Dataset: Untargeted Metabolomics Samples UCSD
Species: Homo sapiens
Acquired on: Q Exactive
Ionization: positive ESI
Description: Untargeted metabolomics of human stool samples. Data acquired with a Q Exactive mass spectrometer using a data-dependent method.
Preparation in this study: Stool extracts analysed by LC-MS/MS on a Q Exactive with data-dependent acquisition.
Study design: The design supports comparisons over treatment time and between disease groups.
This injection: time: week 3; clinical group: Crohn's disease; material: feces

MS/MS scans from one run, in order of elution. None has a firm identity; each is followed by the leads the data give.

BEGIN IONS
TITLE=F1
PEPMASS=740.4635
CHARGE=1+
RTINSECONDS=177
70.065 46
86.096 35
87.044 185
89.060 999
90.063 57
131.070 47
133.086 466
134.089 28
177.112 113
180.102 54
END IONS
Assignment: Fragments: 180.102 C10H14NO2+, 177.112 C8H17O4+, 133.086 C6H13O3+, 131.070 C6H11O3+, 89.060 C4H9O2+, 87.044 C4H7O2+. Likely HO-PEG16-OH, OCCOCCOCCOCCOCCOCCOCCOCCOCCOCCOCCOCCOCCOCCOCCOCCO (C32H66O17, [M+NH4]+). Class: Organooxygen compounds.
Chance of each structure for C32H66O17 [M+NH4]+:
- HO-PEG16-OH, OCCOCCOCCOCCOCCOCCOCCOCCOCCOCCOCCOCCOCCOCCOCCOCCO, p=0.82
- something else, p=0.18

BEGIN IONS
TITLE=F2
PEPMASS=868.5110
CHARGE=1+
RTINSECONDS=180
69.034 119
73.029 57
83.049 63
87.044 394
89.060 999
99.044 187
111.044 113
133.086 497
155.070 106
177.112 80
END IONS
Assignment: Low-mass fragments fit 133.086 C6H13O3+, 89.060 C4H9O2+, 87.044 C4H7O2+.

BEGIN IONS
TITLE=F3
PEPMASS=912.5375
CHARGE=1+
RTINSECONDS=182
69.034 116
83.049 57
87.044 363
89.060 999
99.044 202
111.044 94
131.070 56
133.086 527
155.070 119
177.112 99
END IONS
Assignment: Low-mass fragments fit 133.086 C6H13O3+, 89.060 C4H9O2+, 87.044 C4H7O2+.

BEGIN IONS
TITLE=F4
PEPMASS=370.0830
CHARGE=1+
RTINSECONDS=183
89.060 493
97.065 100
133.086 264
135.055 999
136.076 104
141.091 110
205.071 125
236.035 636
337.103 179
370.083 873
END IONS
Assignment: Assigned ions: 141.091 C8H13O2+, 136.076 C8H10NO+, 135.055 C7H7N2O+, 97.065 C6H9O+. C16H15F3N3O2S+; most likely C16H14F3N3O2S as [M+H]+. No structure assigned. Class: Benzimidazoles.
Chance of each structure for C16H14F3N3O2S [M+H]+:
- Cc1c(OCC(F)(F)F)ccnc1CSc1nc2c(O)cccc2[nH]1, p=0.21
- Cc1c(OCC(F)(F)F)ccnc1CSc1nc2ccc(O)cc2[nH]1, p=0.09
- something else, p=0.70

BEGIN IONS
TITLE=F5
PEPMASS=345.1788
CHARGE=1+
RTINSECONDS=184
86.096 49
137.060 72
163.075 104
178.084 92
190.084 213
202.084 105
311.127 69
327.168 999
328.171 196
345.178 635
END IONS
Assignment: Precursor loses H2O to 327.168. Low-mass fragments fit 137.060 C8H9O2+. Ranked ion formulas (unconfirmed): C17H26N2NaO4+ (78% of fragment height).

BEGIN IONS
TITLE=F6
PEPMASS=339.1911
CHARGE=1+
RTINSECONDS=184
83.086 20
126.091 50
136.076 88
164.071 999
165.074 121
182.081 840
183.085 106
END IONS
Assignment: Ranked ion formulas (unconfirmed): C17H27N2O5+ (81% of fragment height). If right, neutral C17H26N2O5, [M+H]+. Assuming C17H27N2O5+: assigned ions: 182.081 C9H12NO3+, 164.071 C9H10NO2+, 136.076 C8H10NO+.

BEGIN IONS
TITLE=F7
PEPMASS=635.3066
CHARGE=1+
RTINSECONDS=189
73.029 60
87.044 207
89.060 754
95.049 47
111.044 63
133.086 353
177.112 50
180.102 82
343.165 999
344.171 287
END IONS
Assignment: Best ion formula, uncertain: C34H43N4O8+. This spectrum alone may not be enough to confirm it.

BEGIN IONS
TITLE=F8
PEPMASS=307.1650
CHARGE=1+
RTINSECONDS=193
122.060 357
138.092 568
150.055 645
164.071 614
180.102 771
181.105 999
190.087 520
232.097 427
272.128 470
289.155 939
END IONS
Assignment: Precursor loses H2O to 289.155, H2O + NH3 to 272.128. Best ion formula, uncertain: C16H23N2O4+.
